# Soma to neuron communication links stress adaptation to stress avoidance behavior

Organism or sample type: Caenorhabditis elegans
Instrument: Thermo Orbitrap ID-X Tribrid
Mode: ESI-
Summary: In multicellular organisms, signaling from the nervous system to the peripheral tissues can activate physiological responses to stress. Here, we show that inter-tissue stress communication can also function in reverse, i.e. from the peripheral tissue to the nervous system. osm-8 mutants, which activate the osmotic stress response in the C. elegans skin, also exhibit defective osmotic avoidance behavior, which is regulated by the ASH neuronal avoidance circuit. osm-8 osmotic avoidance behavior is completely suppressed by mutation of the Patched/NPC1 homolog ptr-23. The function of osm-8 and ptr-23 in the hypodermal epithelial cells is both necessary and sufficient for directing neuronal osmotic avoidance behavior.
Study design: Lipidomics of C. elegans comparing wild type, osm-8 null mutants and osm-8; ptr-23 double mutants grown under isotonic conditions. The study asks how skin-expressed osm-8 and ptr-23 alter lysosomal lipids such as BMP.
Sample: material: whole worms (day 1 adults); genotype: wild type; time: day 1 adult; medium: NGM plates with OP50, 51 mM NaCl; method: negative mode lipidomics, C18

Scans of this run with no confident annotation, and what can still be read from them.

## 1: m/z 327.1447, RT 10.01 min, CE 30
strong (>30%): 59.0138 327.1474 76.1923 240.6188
Tentative composition C16H23O7-. A better scan would help confirm this. Confidence 0.79. The spectrum may be mixed.
Peak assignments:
  327.1474: C16H23O7- (precursor)
  59.0138: C2H3O2-

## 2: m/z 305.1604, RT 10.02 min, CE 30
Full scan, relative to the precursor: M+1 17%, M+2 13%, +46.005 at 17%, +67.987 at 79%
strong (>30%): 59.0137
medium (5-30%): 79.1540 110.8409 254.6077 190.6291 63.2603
Tentative composition C14H25O7-. A better scan would help confirm this. Confidence 0.89.
Peak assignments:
  59.0137: C2H3O2-

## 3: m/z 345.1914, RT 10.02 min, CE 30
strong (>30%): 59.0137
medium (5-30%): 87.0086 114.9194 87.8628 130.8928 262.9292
Tentative composition C17H29O7-. Confidence 0.65. The spectrum may be mixed.
Peak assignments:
  87.0086: C3H3O3-
  59.0137: C2H3O2-

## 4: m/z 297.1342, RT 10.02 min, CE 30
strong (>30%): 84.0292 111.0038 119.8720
Ion formula C15H21O6-; adduct and structure open. A better scan would help confirm this. The spectrum may be mixed.

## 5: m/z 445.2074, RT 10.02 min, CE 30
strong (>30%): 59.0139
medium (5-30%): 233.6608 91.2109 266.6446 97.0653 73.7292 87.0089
Ion formula C21H33O10-; adduct and structure open. A better scan would help confirm this. Confidence 0.94. The spectrum may be mixed.
Peak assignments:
  97.0653: C6H9O-
  87.0089: C3H3O3-
  59.0139: C2H3O2-

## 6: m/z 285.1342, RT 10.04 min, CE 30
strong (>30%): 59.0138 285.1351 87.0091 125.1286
Tentative composition C14H21O6-. A better scan would help confirm this. Confidence 0.84. The spectrum may be mixed.
Peak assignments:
  285.1351: C14H21O6- (precursor)
  87.0091: C3H3O3- (C11H18O3 lost)
  59.0138: C2H3O2-

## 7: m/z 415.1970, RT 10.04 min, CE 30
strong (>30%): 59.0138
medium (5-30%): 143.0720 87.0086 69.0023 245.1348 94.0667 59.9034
Tentative composition C20H31O9-. Confidence 0.71. The spectrum may be mixed.
Peak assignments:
  143.0720: C7H11O3-
  87.0086: C3H3O3-
  59.0138: C2H3O2-

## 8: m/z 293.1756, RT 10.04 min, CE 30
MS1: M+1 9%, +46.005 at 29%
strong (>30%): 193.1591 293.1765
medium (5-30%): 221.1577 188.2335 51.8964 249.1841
Ion C17H25O4-, likely [M-H]- of C17H26O4; structure open. Confidence 0.73.
Peak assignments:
  293.1765: C17H25O4- (precursor)
  193.1591: C13H21O- (C4H4O3 lost)

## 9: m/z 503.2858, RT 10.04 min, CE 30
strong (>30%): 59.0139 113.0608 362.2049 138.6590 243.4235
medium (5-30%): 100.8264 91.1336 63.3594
Tentative composition C25H43O10-. Another ion of the same compound would help confirm this. Some main peaks are unassigned, so the spectrum may be mixed. The spectrum may be mixed.

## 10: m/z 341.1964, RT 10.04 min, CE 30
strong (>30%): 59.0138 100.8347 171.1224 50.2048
Ion formula C18H29O6-; adduct and structure open. A better scan would help confirm this. The spectrum may be mixed.

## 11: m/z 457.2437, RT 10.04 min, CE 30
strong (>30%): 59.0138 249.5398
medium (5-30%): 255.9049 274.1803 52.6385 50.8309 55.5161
Tentative composition C23H37O9-. A better scan would help confirm this. Some main peaks are unassigned, so the spectrum may be mixed. The spectrum may be mixed.

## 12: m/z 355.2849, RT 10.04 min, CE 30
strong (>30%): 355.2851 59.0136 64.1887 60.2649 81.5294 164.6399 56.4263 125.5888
Tentative composition C21H39O4-. A better scan would help confirm this. Some main peaks are unassigned, so the spectrum may be mixed. The spectrum may be mixed.

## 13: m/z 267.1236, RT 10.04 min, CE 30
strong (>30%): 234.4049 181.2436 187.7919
Tentative composition C14H19O5-. Another ion of the same compound would help confirm this. The spectrum may be mixed.

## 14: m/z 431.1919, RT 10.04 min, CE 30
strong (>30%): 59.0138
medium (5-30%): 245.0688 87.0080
Tentative composition C20H31O10-. Confidence 0.70. The spectrum may be mixed.
Peak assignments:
  87.0080: C3H3O3-
  59.0138: C2H3O2-

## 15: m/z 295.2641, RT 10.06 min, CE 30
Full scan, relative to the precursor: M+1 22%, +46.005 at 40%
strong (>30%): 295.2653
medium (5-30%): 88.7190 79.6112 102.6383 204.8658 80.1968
Tentative composition C19H35O2-. A better scan would help confirm this.

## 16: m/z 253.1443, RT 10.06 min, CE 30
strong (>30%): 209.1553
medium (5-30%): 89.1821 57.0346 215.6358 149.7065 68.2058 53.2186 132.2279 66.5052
[M-H]- of C14H22O4; a weak lead is C=C1C(=O)OC(CCCCCCCC)C1C(=O)O or something close to it. The spectrum may be mixed.

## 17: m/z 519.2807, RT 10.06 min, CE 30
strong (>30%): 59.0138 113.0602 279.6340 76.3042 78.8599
Tentative composition C25H43O11-. A better scan would help confirm this. Some main peaks are unassigned, so the spectrum may be mixed. The spectrum may be mixed.

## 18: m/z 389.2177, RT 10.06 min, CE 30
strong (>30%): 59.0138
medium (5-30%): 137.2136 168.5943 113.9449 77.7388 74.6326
Ion formula C19H33O8-; adduct and structure open. A better scan would help confirm this. Confidence 0.93. The spectrum may be mixed.
Peak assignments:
  59.0138: C2H3O2-

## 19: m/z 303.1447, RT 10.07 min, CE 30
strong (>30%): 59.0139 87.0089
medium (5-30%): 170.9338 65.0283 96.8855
Tentative composition C14H23O7-. Confidence 0.90. The spectrum may be mixed.
Peak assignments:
  87.0089: C3H3O3-
  59.0139: C2H3O2-
